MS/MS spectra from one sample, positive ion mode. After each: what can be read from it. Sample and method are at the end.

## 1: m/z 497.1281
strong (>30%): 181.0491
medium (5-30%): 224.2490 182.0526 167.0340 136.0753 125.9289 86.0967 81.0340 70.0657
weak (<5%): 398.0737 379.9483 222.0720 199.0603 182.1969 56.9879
Low-mass fragments fit 136.0753 C8H10NO+, 86.0967 C5H12N+. Elutes at 2.9 min.

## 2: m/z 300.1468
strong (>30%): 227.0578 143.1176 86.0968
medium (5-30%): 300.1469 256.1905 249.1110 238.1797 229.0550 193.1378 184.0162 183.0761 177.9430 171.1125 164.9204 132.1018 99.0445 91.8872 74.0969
[M+H]+ of C14H22ClN3O2; best candidate, uncertain: Metoclopramide, CCN(CC)CCNC(=O)c1cc(Cl)c(N)cc1OC. Confidence 0.56. Elutes at 2.6 min.
Candidates for C14H22ClN3O2 [M+H]+, with the chance of each: Metoclopramide, CCN(CC)CCNC(=O)c1cc(Cl)c(N)cc1OC: 56%; other: 44%

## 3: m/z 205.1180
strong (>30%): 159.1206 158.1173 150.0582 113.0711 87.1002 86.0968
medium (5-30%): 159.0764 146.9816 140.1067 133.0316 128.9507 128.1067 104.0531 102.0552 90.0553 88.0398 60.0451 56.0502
Neutral losses: C2H6O to 159.0764. Likely formula C8H16N2O4 ([M+H]+, ion C8H17N2O4+). Elutes at 0.4 min.

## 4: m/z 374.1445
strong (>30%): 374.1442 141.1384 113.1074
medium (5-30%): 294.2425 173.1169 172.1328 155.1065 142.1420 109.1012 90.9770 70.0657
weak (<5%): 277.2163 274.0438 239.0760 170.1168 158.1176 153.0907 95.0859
Low-mass fragments fit 172.1328 C9H18NO2+, 141.1384 C8H17N2+, 113.1074 C6H13N2+. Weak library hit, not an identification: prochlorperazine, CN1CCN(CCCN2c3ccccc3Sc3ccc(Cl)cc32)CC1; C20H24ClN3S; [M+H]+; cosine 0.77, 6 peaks. Elutes at 3.8 min.

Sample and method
Organism: Homo sapiens
Instrument: Q Exactive
Study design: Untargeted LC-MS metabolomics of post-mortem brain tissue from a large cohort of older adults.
Material: brain tissue
Study: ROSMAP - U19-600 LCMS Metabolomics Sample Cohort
Keywords: brain
Repository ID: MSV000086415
